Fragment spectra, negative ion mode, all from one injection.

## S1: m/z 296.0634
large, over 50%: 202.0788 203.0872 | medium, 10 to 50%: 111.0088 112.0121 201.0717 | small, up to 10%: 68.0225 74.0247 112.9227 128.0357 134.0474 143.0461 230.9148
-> Reads as multiply charged ion. Another ion of the same compound would help confirm this. Eluted at 6.6 min. Energy setting: 40.

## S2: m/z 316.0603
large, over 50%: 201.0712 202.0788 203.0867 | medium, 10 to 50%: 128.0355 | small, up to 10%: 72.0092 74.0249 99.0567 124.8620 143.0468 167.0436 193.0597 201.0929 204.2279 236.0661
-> Reads as multiply charged ion. Another ion of the same compound would help confirm this. Eluted at 6.6 min. Energy setting: 40.

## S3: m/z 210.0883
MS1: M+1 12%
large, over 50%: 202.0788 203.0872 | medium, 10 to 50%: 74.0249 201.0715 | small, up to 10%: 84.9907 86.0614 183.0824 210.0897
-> Small ions: 86.0614 C4H8NO-, 74.0249 C2H4NO2-. Often a marker: 74.0249 (glycinate); isomers are possible. Formula: undetermined. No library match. Eluted at 6.6 min. Energy setting: 40.

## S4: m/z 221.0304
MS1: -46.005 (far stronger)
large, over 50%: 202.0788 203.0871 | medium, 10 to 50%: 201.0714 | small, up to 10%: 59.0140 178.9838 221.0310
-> Ion formula C7H9O8-; adduct and structure open. Another ion of the same compound would help confirm this. Much of the strong signal is not assigned to this ion. Eluted at 6.6 min. Energy setting: 50.

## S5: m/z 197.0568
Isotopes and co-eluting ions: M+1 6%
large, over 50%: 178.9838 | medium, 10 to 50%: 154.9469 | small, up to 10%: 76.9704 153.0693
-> Ion formula C8H9N2O4-; adduct and structure open. Another ion of the same compound would help confirm this. Much of the strong signal is not assigned to this ion. Eluted at 6.6 min. Energy setting: 40.

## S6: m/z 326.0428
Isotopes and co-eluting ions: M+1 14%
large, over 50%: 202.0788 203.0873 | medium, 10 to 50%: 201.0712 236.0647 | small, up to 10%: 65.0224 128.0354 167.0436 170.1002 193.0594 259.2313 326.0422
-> Ion formula C10H13N3NaO6S-; adduct and structure open. Another ion of the same compound would help confirm this. Much of the strong signal is not assigned to this ion. Eluted at 6.6 min. Energy setting: 40.

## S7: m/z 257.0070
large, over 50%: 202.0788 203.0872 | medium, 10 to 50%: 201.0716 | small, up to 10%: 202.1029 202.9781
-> Ion formula C6H10O9P-; adduct and structure open. Another ion of the same compound would help confirm this. Much of the strong signal is not assigned to this ion. The spectrum may be mixed. Eluted at 6.6 min. Energy setting: 50.

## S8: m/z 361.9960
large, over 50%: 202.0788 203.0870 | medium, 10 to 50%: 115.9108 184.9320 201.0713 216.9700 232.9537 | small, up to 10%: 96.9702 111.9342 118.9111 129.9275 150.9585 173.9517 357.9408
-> Reads as inorganic or metal-containing ion. Eluted at 6.7 min. Energy setting: 40.

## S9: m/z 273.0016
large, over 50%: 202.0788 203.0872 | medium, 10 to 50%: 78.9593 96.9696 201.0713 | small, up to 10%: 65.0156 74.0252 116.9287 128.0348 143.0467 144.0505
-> C6H10O10P-; most likely C6H11O10P as [M-H]-. No structure assigned. Much of the strong signal is not assigned to this ion. The spectrum may be mixed. Eluted at 6.7 min. Energy setting: 40.

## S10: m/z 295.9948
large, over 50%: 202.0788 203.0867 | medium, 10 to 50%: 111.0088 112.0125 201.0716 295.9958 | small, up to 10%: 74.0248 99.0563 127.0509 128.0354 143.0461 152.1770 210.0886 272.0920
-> Small ions: 111.0088 C5H3O3-, 74.0248 C2H4NO2-. Formula: undetermined. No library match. The spectrum may be mixed. Eluted at 6.7 min. Energy setting: 40.

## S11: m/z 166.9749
large, over 50%: 78.9591 [O3P- (loss of C3H4O3)] | medium, 10 to 50%: 148.9733 | small, up to 10%: 68.9958 87.0481 138.9531
-> C3H4O6P-; most likely C3H5O6P as [M-H]-. No structure assigned. This scan alone may not settle the call. The spectrum may be mixed. Eluted at 6.7 min. Energy setting: 50.
Chance of each structure for C3H5O6P [M-H]-: Phosphoenolpyruvate, C=C(OP(=O)(O)O)C(=O)O, p=27% | phosphono 2-oxopropanoate, CC(=O)C(=O)OP(=O)(O)O, p=5% | phosphono prop-2-eneperoxoate, C=CC(=O)OOP(=O)(O)O, p=3% | none of these, p=65%

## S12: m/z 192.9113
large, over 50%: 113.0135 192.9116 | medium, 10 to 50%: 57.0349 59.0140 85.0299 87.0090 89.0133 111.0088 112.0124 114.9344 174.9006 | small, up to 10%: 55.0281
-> Precursor loses H2O to 174.9006. Formula: undetermined. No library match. The spectrum may be mixed. Eluted at 6.7 min. Energy setting: 40.

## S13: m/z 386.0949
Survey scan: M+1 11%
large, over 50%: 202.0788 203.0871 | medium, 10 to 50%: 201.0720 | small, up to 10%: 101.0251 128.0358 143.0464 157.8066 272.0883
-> Small ions: 143.0464 C5H7N2O3-, 128.0358 C5H6NO3-. Formula: undetermined. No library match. Eluted at 6.7 min. Energy setting: 40.

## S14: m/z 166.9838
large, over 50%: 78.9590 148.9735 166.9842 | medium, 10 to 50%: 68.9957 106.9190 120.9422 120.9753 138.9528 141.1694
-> Reads as inorganic or metal-containing ion. Eluted at 6.8 min. Energy setting: 40.

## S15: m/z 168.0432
large, over 50%: 78.9591 [O3P- (loss of C4H11NO)] | small, up to 10%: 70.7508 105.7243 110.4205 151.8822
-> C4H11NO4P-; most likely C4H12NO4P as [M-H]-. No structure assigned. This scan alone may not settle the call. Eluted at 6.8 min. Energy setting: 40.
Chance of each structure for C4H12NO4P [M-H]-: Demanyl phosphate, CN(C)CCOP(=O)(O)O, p=34% | (2-amino-2-methylpropyl) dihydrogen phosphate, CC(C)(N)COP(=O)(O)O, p=4% | none of these, p=62%

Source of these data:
Instrument: Thermo Orbitrap Exploris 120
Run type: pooled QC
This injection: chromatography: HILIC; Atlantis Premier BEH Z-HILIC Column (2.1 × 100 mm, 1.7 μm); material: Tumor cells
Dataset: Metabolic Flux Analysis of Glycolysis and the Pentose Phosphate Pathway Using U-¹³C-Glucose Stable Isotope Tracing in Wild-type and sgTIGAR HT-29 Cl.16E Cells
